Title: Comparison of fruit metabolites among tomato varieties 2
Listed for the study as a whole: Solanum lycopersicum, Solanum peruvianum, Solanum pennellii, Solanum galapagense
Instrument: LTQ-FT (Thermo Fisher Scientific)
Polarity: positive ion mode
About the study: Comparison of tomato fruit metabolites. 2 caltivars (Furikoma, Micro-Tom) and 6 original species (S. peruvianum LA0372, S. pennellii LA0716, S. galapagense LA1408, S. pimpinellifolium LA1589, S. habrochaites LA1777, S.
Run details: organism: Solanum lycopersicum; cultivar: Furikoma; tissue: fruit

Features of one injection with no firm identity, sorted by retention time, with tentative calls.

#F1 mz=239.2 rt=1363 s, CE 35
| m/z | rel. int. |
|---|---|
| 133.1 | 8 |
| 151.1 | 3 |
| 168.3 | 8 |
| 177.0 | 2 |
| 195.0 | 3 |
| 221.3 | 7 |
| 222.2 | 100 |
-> Ion formula probably C14H27N2O+. This spectrum alone may not be enough to confirm it.

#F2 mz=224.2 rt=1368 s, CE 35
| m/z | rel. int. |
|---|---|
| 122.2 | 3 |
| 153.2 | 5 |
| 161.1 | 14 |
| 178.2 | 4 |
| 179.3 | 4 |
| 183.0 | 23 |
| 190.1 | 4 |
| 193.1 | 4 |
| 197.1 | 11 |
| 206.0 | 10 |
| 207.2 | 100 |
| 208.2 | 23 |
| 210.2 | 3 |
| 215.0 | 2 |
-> Ion formula probably C10H26NO4+. This spectrum alone may not be enough to confirm it.

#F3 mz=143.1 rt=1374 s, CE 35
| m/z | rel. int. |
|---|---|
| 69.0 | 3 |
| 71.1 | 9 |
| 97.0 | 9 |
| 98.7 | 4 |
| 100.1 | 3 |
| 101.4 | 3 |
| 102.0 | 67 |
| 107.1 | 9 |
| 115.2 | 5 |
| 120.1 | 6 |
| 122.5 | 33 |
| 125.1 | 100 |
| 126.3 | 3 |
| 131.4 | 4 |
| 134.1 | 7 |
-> Ion formula probably C7H15N2O+. This spectrum alone may not be enough to confirm it. The spectrum may be mixed.

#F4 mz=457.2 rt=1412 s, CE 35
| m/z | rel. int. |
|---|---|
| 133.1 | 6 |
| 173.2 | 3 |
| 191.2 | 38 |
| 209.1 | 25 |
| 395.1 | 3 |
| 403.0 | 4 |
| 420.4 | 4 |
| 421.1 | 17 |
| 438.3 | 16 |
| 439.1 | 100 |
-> Ion formula probably C22H33O10+. This spectrum alone may not be enough to confirm it.

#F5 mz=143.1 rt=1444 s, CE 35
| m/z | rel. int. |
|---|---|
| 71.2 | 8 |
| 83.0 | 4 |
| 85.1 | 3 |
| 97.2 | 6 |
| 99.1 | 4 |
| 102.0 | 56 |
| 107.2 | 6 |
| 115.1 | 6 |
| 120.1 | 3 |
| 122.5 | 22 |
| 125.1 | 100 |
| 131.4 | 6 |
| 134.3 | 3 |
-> Composition C7H15N2O+; not identified further. A better scan would help confirm this.

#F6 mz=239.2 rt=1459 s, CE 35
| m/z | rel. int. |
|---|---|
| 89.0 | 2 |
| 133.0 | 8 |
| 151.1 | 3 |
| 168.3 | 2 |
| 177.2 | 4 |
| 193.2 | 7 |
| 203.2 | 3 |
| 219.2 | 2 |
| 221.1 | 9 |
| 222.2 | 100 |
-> Ion formula probably C14H27N2O+. A better scan would help confirm this. Confidence 0.81.

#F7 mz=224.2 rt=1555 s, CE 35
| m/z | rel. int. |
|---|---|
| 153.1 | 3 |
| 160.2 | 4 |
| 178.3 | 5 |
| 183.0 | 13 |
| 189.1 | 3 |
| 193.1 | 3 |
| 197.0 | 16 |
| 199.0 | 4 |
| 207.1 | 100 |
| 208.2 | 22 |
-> Ion formula probably C10H26NO4+. This ion alone may not settle the call.

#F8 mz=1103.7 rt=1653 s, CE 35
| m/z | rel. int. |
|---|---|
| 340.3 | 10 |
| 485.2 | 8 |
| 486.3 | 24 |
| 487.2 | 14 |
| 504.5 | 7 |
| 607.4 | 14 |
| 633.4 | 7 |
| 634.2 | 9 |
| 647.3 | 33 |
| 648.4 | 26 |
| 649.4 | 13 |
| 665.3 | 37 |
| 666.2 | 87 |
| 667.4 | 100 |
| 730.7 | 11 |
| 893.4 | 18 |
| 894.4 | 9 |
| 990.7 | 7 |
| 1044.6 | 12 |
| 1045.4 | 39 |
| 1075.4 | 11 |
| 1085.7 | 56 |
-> [M+H]+ of C60H92N8O11; a weak lead is Aureobasidin A, CCC(C)C1NC(=O)C2CCCN2C(=O)C(Cc2ccccc2)N(C)C(=O)C(Cc2ccccc2)NC(=O)C(C(C)C)N(C)C(=O)C(C(C)CC)OC(=O)C(C(C)(C)O)N(C)C(=O)C(CC(C)C)NC(=O)C(C(C)C)N(C)C1=O or something close to it. The selected precursor is its M+2 isotope peak. Confidence 0.56.
